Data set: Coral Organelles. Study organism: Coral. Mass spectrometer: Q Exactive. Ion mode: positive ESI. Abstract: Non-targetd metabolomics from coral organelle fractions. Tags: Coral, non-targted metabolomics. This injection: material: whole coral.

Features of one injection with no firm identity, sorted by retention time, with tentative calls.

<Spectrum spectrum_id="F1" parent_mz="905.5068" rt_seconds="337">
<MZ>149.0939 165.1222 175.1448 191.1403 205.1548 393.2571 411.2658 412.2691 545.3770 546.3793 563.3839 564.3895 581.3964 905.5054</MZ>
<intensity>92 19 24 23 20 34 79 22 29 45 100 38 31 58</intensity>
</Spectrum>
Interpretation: Unassigned.

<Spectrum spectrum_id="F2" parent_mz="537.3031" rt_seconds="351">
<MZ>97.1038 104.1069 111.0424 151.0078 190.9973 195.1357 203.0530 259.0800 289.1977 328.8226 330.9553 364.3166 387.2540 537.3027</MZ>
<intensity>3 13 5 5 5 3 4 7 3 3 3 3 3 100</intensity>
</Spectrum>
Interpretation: By mass alone: 104.1069 C5H14NO+.

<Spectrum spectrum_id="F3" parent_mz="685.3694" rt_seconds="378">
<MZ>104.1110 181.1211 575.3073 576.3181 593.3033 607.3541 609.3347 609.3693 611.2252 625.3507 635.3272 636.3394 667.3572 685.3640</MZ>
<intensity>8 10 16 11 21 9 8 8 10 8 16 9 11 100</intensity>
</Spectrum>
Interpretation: Losses from the precursor: H2O to 667.3572.

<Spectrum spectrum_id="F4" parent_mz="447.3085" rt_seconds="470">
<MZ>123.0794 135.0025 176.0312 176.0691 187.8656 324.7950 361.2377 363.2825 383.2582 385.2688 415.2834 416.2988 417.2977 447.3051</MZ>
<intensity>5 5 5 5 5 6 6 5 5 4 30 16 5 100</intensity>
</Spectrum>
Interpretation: Losses from the precursor: CH2O to 417.2977, CH4O to 415.2834.

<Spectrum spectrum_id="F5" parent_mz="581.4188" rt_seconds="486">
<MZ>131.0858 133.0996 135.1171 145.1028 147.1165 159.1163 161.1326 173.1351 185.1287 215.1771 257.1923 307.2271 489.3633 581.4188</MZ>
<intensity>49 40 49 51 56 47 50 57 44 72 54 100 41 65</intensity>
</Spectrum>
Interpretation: By mass alone: 161.1326 C12H17+, 147.1165 C11H15+, 135.1171 C10H15+, 131.0858 C10H11+.

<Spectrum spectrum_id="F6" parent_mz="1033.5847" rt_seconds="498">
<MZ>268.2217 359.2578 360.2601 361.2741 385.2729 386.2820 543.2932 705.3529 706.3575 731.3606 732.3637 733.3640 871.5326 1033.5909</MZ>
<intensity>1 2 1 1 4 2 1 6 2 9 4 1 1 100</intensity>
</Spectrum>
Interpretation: Losses from the precursor: C6H10O5 to 871.5326.

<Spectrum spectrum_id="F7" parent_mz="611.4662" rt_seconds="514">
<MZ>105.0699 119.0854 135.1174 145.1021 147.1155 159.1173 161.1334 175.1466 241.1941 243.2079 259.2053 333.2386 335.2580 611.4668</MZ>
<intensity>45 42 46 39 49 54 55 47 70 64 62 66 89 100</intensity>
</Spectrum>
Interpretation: By mass alone: 159.1173 C12H15+, 135.1174 C10H15+, 119.0854 C9H11+, 105.0699 C8H9+.
